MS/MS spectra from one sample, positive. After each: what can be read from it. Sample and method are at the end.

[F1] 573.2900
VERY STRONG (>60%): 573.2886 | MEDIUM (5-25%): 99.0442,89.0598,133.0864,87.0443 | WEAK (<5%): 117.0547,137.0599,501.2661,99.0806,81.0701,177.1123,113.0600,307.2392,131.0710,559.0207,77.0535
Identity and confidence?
C26H46NaO12+; most likely C26H46O12 as [M+Na]+. No structure assigned. tR 497 s.
Peak formulas, by exact mass: 81.0701 C6H9+; 87.0443 C4H7O2+; 89.0598 C4H9O2+; 99.0442 C5H7O2+; 99.0806 C6H11O+; 113.0600 C6H9O2+; 117.0547 C5H9O3+; 131.0710 C6H11O3+; 137.0599 C8H9O2+; 501.2661 C23H42NaO10+ (loss of C3H4O2); 573.2886 C26H46NaO12+ precursor

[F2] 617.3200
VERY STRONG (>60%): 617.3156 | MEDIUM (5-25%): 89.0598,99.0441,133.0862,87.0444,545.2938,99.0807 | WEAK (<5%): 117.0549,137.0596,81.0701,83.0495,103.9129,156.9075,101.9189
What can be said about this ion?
Fragments with one fitting formula: 117.0549 C5H9O3+, 99.0807 C6H11O+, 99.0441 C5H7O2+, 89.0598 C4H9O2+, 87.0444 C4H7O2+, 83.0495 C5H7O+, 81.0701 C6H9+. Possible markers: 89.0598 (polyethylene glycol unit). No confident formula. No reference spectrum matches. tR 497 s.

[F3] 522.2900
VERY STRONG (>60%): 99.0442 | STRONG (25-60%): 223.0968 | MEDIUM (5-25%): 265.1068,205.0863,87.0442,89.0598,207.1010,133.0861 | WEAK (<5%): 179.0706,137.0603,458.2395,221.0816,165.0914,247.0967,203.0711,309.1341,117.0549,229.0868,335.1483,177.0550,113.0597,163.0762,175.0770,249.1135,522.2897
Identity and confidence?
Fragments with one fitting formula: 99.0442 C5H7O2+, 89.0598 C4H9O2+, 87.0442 C4H7O2+. Formula candidates: C28H44NO6S+ (92% of fragment height); C24H44NO11+ (90% of fragment height). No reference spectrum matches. tR 501 s.

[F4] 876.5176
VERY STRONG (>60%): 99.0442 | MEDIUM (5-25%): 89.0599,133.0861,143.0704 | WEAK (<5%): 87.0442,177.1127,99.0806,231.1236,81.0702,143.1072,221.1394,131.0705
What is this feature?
Best ion formula, uncertain: C40H78NO19+. tR 516 s.
Peak formulas, by exact mass: 87.0442 C4H7O2+; 89.0599 C4H9O2+; 99.0442 C5H7O2+; 143.0704 C7H11O3+

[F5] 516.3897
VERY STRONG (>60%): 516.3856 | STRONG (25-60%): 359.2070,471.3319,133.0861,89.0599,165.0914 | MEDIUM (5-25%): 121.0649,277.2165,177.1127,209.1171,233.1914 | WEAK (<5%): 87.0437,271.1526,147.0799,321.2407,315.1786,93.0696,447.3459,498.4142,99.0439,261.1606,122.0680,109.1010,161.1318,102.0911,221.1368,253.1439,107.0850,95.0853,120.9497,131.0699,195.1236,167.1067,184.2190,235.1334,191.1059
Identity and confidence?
Neutral losses: C2H7N to 471.3319. Formula candidates: C28H54NO7+ (79% of fragment height). Under C28H54NO7+: fragment formulas: 471.3319 C26H47O7+, 359.2070 C18H31O7+, 277.2165 C18H29O2+, 209.1171 C12H17O3+, 165.0914 C10H13O2+, 147.0799 C10H11O+, 121.0649 C8H9O+, 93.0696 C7H9+, 87.0437 C4H7O2+. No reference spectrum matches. tR 625 s.

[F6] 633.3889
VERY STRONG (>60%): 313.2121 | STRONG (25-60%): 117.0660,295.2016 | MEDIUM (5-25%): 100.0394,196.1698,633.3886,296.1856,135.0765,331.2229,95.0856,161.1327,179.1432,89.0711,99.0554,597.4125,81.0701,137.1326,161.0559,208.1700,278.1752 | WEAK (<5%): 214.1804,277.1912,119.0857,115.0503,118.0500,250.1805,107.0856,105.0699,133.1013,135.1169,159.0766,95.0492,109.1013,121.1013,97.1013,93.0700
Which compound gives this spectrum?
Fragments with one fitting formula: 161.1327 C12H17+, 137.1326 C10H17+, 117.0660 C4H9N2O2+, 100.0394 C4H6NO2+, 99.0554 C4H7N2O+, 95.0856 C7H11+, 89.0711 C3H9N2O+, 81.0701 C6H9+. Formula candidates: C32H58ClN2O8+ (100% of fragment height). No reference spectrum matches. tR 615 s.

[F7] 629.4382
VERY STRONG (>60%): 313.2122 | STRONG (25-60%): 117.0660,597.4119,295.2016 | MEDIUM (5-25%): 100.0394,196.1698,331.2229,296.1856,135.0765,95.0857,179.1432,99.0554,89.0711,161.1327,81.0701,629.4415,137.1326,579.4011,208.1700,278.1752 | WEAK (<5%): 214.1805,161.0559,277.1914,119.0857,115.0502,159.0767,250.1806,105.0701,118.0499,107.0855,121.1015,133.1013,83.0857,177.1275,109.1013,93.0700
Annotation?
Best ion formula, uncertain: C33H61N2O9+. tR 602 s.
Peak formulas, by exact mass: 81.0701 C6H9+; 89.0711 C3H9N2O+; 95.0857 C7H11+; 99.0554 C4H7N2O+; 100.0394 C4H6NO2+; 117.0660 C4H9N2O2+; 119.0857 C9H11+; 135.0765 C4H11N2O3+; 137.1326 C10H17+; 161.0559 C5H9N2O4+; 161.1327 C12H17+; 179.1432 C12H19O+; 196.1698 C12H22NO+; 208.1700 C13H22NO+; 214.1805 C12H24NO2+; 277.1914 C16H25N2O2+; 278.1752 C16H24NO3+; 295.2016 C16H27N2O3+; 296.1856 C16H26NO4+; 313.2122 C16H29N2O4+; 331.2229 C16H31N2O5+; 579.4011 C32H55N2O7+ (loss of CH6O2); 597.4119 C32H57N2O8+ (loss of CH4O); 629.4415 C33H61N2O9+ precursor
Possible structures for C33H57NO9 [M+NH4]+ (probability): C=CC=CC(C)C(OC(N)=O)C(C)C(O)C(C)CC(C)=CC(C)C(O)C(C)C=CC(O)CC(O)C(C)C(O)C(C)C(=O)O 0.20; other 0.80

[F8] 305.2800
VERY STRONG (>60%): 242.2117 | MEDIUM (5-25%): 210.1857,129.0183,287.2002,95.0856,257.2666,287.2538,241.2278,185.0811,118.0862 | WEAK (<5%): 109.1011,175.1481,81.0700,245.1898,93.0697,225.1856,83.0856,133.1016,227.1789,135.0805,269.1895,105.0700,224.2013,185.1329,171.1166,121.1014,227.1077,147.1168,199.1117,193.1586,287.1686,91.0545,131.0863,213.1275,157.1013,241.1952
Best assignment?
Fragments with one fitting formula: 118.0862 C5H12NO2+, 95.0856 C7H11+. Formula candidates: C16H37N2O3+ (60% of fragment height). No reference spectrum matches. tR 562 s.

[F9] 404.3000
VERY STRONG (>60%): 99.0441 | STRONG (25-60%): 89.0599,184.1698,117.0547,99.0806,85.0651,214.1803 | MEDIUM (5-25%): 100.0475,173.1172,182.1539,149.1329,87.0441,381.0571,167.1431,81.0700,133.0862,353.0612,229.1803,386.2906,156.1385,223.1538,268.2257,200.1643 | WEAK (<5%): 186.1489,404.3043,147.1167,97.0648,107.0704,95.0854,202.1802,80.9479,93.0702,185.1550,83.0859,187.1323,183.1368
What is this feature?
Formula candidates: C21H42NO6+ (87% of fragment height). Top candidate: [M+H]+ of C21H41NO6. Under C21H42NO6+: assigned ions: 386.2906 C21H40NO5+, 229.1803 C13H25O3+, 223.1538 C10H23O5+, 214.1803 C12H24NO2+, 200.1643 C11H22NO2+, 186.1489 C10H20NO2+, 184.1698 C11H22NO+, 182.1539 C11H20NO+, 173.1172 C9H17O3+, 167.1431 C11H19O+, 156.1385 C9H18NO+, 149.1329 C11H17+, 147.1167 C11H15+, 117.0547 C5H9O3+, 99.0806 C6H11O+, 99.0441 C5H7O2+, 87.0441 C4H7O2+, 85.0651 C5H9O+, 81.0700 C6H9+. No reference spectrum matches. tR 503 s.

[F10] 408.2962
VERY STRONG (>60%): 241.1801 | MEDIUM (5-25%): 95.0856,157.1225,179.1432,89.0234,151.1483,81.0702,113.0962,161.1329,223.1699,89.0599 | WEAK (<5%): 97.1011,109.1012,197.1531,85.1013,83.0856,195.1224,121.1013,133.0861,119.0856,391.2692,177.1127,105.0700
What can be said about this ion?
Formula candidates: C20H42NO7+ (79% of fragment height). Top candidate: [M+NH4]+ of C20H38O7. Under C20H42NO7+: fragments: 223.1699 C14H23O2+, 179.1432 C12H19O+, 161.1329 C12H17+, 157.1225 C9H17O2+, 151.1483 C11H19+, 113.0962 C7H13O+, 109.1012 C8H13+, 97.1011 C7H13+, 95.0856 C7H11+, 89.0599 C4H9O2+, 89.0234 C3H5O3+, 81.0702 C6H9+. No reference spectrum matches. tR 558 s.

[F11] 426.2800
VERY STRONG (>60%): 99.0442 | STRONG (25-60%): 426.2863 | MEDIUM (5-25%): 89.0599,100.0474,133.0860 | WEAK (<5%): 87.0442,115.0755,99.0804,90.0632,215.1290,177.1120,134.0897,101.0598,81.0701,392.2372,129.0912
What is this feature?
Fragments with one fitting formula: 99.0442 C5H7O2+, 89.0599 C4H9O2+. Possible markers: 89.0599 (polyethylene glycol unit). No confident formula. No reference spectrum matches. tR 503 s.

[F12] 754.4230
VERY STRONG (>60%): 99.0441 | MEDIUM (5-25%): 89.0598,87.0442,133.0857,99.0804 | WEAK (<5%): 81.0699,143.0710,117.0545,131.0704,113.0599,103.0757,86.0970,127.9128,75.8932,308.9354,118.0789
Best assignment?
Formula candidates: C35H64NO16+ (83% of fragment height). Top candidate: [M+NH4]+ of C35H60O16. Under C35H64NO16+: fragments: 99.0804 C6H11O+, 99.0441 C5H7O2+, 89.0598 C4H9O2+, 87.0442 C4H7O2+. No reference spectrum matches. tR 586 s.

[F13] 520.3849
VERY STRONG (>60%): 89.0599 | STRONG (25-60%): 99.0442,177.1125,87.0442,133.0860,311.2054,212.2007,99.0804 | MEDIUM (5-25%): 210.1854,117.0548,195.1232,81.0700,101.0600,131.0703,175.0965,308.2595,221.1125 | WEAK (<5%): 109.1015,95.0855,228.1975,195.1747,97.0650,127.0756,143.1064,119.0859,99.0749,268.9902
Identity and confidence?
Best ion formula, uncertain: C27H54NO8+. tR 567 s.
Peak formulas, by exact mass: 81.0700 C6H9+; 87.0442 C4H7O2+; 95.0855 C7H11+; 99.0442 C5H7O2+; 99.0804 C6H11O+; 101.0600 C5H9O2+; 109.1015 C8H13+; 117.0548 C5H9O3+; 131.0703 C6H11O3+; 175.0965 C8H15O4+; 195.1232 C8H19O5+; 195.1747 C13H23O+; 210.1854 C13H24NO+; 212.2007 C13H26NO+

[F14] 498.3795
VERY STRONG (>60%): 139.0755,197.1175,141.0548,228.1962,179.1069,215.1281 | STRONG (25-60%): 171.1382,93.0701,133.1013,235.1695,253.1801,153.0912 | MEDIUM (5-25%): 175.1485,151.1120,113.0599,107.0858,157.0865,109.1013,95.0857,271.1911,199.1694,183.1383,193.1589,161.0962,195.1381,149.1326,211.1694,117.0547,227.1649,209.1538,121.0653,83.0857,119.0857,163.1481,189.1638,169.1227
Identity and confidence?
Best ion formula, uncertain: C28H52NO6+. tR 594 s.
Peak formulas, by exact mass: 83.0857 C6H11+; 93.0701 C7H9+; 95.0857 C7H11+; 107.0858 C8H11+; 109.1013 C8H13+; 113.0599 C6H9O2+; 117.0547 C5H9O3+; 119.0857 C9H11+; 121.0653 C8H9O+; 139.0755 C8H11O2+; 141.0548 C7H9O3+; 149.1326 C11H17+; 151.1120 C10H15O+; 153.0912 C9H13O2+; 157.0865 C8H13O3+; 161.0962 C11H13O+; 163.1481 C12H19+; 169.1227 C10H17O2+; 171.1382 C10H19O2+; 175.1485 C13H19+; 179.1069 C11H15O2+; 183.1383 C11H19O2+; 189.1638 C14H21+; 193.1589 C13H21O+; 195.1381 C12H19O2+; 197.1175 C11H17O3+; 199.1694 C12H23O2+; 209.1538 C13H21O2+; 211.1694 C13H23O2+; 215.1281 C11H19O4+; 227.1649 C13H23O3+; 228.1962 C13H26NO2+; 235.1695 C15H23O2+; 253.1801 C15H25O3+; 271.1911 C15H27O4+

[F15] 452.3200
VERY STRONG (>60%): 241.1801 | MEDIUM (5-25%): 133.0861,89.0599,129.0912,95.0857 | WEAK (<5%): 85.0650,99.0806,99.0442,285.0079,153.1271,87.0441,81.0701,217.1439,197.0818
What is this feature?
Fragments with one fitting formula: 129.0912 C7H13O2+, 95.0857 C7H11+, 89.0599 C4H9O2+. No confident formula. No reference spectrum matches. tR 539 s.

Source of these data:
Source given for the study: environmental samples
MS platform: Q Exactive
This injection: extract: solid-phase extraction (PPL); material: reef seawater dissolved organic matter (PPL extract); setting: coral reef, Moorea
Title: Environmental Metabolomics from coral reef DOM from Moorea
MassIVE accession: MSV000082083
